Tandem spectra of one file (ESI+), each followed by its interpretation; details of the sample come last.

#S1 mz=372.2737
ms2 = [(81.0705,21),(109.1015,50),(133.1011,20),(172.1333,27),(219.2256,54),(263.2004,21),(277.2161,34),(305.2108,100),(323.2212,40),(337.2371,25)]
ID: Tentative composition C20H38NO5+. tR 573 s.
Peaks:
- 81.0705 C6H9+
- 109.1015 C8H13+
- 133.1011 C10H13+
- 172.1333 C9H18NO2+
- 263.2004 C17H27O2+
- 277.2161 C18H29O2+ loss of C2H9NO3
- 305.2108 C19H29O3+ loss of CH9NO2
- 337.2371 C20H33O4+ loss of H2O + NH3

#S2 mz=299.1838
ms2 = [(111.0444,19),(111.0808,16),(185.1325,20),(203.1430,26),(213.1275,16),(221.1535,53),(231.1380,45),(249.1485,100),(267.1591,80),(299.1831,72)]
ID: Losses from the precursor: CH4O to 267.1591. By mass alone: 111.0808 C7H11O+, 111.0444 C6H7O2+. tR 496 s.

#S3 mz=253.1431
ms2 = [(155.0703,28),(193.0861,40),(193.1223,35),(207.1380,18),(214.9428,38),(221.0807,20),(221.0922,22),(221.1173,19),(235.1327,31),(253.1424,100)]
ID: Ion C14H21O4+, likely [M+H]+ of C14H20O4; structure open. tR 358 s.
Peaks:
- 155.0703 C8H11O3+ loss of C6H10O
- 193.0861 C11H13O3+ loss of C3H8O
- 193.1223 C12H17O2+ loss of C2H4O2
- 207.1380 C13H19O2+ loss of CH2O2
- 221.1173 C13H17O3+ loss of CH4O
- 235.1327 C14H19O3+ loss of H2O
- 253.1424 C14H21O4+ (precursor)

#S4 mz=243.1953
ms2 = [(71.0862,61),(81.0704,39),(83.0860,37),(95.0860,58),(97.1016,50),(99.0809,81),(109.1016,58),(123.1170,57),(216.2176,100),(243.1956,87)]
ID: Ion C14H27O3+, likely [M+H]+ of C14H26O3; structure open. tR 617 s.
Peaks:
- 71.0862 C5H11+
- 81.0704 C6H9+
- 83.0860 C6H11+
- 95.0860 C7H11+
- 97.1016 C7H13+
- 99.0809 C6H11O+
- 109.1016 C8H13+
- 123.1170 C9H15+
- 243.1956 C14H27O3+ (precursor)
Structure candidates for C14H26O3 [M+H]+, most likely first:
- 9-oxotetradecanoic acid, CCCCCC(=O)CCCCCCCC(=O)O (0.41)
- something else (0.59)

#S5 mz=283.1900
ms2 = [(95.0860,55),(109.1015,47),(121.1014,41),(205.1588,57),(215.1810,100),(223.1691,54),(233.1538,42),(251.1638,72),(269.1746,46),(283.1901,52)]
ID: Composition C16H27O4+; not identified further. tR 571 s.
Peaks:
- 95.0860 C7H11+
- 109.1015 C8H13+
- 121.1014 C9H13+
- 205.1588 C14H21O+ loss of C2H6O3
- 223.1691 C14H23O2+ loss of C2H4O2
- 233.1538 C15H21O2+ loss of CH6O2
- 251.1638 C15H23O3+ loss of CH4O
- 269.1746 C15H25O4+ loss of CH2
- 283.1901 C16H27O4+ (precursor)

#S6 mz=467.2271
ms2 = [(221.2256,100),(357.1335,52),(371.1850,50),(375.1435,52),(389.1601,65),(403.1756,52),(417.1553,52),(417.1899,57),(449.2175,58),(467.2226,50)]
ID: Composition C24H35O9+; not identified further. tR 468 s.
Peaks:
- 371.1850 C22H27O5+ loss of C2H8O4
- 389.1601 C21H25O7+ loss of C3H10O2
- 403.1756 C22H27O7+ loss of C2H8O2
- 449.2175 C24H33O8+ loss of H2O

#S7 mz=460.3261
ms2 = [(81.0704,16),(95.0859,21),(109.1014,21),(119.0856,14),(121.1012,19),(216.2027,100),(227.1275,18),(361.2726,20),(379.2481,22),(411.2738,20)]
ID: By mass alone: 121.1012 C9H13+, 119.0856 C9H11+, 109.1014 C8H13+, 95.0859 C7H11+, 81.0704 C6H9+. tR 629 s.

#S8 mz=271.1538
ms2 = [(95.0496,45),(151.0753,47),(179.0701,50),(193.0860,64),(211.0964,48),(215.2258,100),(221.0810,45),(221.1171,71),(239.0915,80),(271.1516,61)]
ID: By mass alone: 95.0496 C6H7O+. tR 344 s.

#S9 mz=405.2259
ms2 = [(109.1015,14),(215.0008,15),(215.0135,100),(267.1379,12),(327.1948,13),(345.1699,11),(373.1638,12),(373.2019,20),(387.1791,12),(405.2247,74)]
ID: By mass alone: 109.1015 C8H13+. tR 559 s.

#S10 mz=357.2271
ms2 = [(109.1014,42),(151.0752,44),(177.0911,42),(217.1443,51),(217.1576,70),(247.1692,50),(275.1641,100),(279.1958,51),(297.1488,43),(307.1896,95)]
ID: Tentative composition C19H33O6+. tR 543 s.
Peaks:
- 109.1014 C8H13+
- 151.0752 C9H11O2+
- 177.0911 C11H13O2+
- 217.1443 C11H21O4+
- 247.1692 C16H23O2+
- 275.1641 C17H23O3+ loss of C2H10O3
- 279.1958 C17H27O3+ loss of C2H6O3

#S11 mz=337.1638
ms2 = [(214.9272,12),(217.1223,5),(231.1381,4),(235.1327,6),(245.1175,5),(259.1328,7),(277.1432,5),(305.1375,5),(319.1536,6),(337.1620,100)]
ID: Losses from the precursor: H2O to 319.1536, CH4O to 305.1375, C2H4O2 to 277.1432. tR 451 s.

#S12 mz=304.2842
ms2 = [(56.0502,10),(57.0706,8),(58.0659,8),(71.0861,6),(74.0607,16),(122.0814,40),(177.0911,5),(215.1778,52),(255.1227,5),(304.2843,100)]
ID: Tentative composition C17H38NO3+. tR 445 s.
Peaks:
- 56.0502 C3H6N+
- 57.0706 C4H9+
- 58.0659 C3H8N+
- 71.0861 C5H11+
- 74.0607 C3H8NO+
- 122.0814 C4H12NO3+
- 304.2843 C17H38NO3+ (precursor)

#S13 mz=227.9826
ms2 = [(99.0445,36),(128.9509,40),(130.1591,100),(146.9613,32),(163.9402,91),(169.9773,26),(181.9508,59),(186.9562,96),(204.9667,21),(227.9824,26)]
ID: Likely inorganic or metal-containing ion. tR 497 s.

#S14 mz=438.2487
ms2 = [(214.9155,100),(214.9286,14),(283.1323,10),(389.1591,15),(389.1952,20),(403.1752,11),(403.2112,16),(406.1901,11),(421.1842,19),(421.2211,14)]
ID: Tentative composition C23H36NO7+. Much of the strong signal is not assigned to this ion. tR 510 s.

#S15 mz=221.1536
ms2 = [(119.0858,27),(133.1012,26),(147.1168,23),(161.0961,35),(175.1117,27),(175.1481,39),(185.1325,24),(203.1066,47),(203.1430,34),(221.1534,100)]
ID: Composition C14H21O2+; not identified further. tR 473 s.
Peaks:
- 119.0858 C9H11+
- 133.1012 C10H13+ loss of C4H8O2
- 147.1168 C11H15+ loss of C3H6O2
- 161.0961 C11H13O+ loss of C3H8O
- 175.1117 C12H15O+ loss of C2H6O
- 175.1481 C13H19+ loss of CH2O2
- 185.1325 C14H17+ loss of 2 H2O
- 203.1430 C14H19O+ loss of H2O
- 221.1534 C14H21O2+ (precursor)

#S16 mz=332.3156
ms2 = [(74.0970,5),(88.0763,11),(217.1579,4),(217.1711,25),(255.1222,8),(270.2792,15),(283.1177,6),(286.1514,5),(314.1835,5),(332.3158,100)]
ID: By mass alone: 88.0763 C4H10NO+, 74.0970 C4H12N+. tR 434 s.

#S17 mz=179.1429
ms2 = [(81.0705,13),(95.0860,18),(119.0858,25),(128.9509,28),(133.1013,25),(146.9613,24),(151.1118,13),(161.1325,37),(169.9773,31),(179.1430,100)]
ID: Tentative composition C12H19O+. tR 540 s.
Peaks:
- 81.0705 C6H9+ loss of C6H10O
- 95.0860 C7H11+ loss of C5H8O
- 119.0858 C9H11+ loss of C3H8O
- 133.1013 C10H13+ loss of C2H6O
- 151.1118 C10H15O+ loss of C2H4
- 161.1325 C12H17+ loss of H2O
- 179.1430 C12H19O+ (precursor)

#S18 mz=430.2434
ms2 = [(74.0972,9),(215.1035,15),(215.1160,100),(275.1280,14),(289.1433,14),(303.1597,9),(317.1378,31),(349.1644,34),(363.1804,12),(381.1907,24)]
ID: Unknown. tR 523 s.

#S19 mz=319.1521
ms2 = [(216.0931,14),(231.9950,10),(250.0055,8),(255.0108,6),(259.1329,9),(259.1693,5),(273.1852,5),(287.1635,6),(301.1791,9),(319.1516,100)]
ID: Not annotated. tR 529 s.

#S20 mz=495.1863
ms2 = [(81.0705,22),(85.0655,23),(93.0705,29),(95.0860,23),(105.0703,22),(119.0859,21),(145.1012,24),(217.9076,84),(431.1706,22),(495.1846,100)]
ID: Losses from the precursor: CH2O2 + H2O to 431.1706. By mass alone: 145.1012 C11H13+, 119.0859 C9H11+, 105.0703 C8H9+, 95.0860 C7H11+, 93.0705 C7H9+, 81.0705 C6H9+. tR 420 s.

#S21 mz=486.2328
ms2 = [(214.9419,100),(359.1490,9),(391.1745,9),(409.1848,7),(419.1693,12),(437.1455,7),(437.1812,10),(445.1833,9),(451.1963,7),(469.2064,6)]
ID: Tentative composition C23H36NO10+. Much of the strong signal is not assigned to this ion. tR 468 s.

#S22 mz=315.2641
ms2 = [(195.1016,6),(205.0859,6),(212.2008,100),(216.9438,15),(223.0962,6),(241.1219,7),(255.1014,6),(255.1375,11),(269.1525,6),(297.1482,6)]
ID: Ion C17H35N2O3+, likely [M+H]+ of C17H34N2O3; structure open. tR 395 s.
Peaks:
- 212.2008 C13H26NO+

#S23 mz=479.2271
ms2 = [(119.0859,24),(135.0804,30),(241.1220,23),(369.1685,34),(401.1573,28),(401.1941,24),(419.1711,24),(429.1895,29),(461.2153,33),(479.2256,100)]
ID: Ion C25H35O9+, likely [M+H]+ of C25H34O9; structure open. tR 490 s.

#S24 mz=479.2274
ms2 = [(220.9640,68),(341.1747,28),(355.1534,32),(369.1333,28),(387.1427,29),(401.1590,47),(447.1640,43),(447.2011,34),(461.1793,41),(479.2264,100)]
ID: Tentative composition C25H35O9+. tR 446 s.

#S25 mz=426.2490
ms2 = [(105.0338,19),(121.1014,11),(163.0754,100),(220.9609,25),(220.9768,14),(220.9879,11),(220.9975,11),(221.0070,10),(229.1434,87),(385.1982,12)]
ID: By mass alone: 121.1014 C9H13+. Ranked ion formulas (unconfirmed): C22H36NO7+ (score 0.31, explains 68%). tR 603 s.

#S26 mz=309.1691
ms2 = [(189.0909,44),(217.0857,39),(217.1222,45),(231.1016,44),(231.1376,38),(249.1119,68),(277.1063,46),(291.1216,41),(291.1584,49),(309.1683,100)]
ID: Losses from the precursor: H2O to 291.1584. tR 412 s.

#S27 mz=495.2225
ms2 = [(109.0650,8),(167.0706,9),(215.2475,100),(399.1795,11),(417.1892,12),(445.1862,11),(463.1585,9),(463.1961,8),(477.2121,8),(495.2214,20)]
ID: Tentative composition C25H35O10+. tR 467 s.

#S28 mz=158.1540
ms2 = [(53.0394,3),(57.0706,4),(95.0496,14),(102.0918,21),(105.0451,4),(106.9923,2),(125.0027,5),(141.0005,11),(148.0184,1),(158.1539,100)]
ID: Ion C9H20NO+, likely [M+H]+ of C9H19NO; structure open. tR 475 s.

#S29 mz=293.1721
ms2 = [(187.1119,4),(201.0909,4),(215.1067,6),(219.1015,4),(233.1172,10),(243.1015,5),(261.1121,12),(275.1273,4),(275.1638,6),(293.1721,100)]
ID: Composition C15H26NaO4+; not identified further. This ion alone may not settle the call. tR 489 s.

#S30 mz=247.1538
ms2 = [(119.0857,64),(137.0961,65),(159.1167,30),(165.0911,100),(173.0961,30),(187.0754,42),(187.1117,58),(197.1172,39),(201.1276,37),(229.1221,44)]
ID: Ion C12H23O5+, likely [M+H]+ of C12H22O5; structure open. tR 402 s.

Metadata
Source given for the study: environmental samples
Material: algae extract 5% in marine DOM
Extract: PPL solid-phase extraction
Method: laboratory 8
Dataset: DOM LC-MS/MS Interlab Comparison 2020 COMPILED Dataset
Keywords: Dissolved Organic Matter, interlab comparison
MassIVE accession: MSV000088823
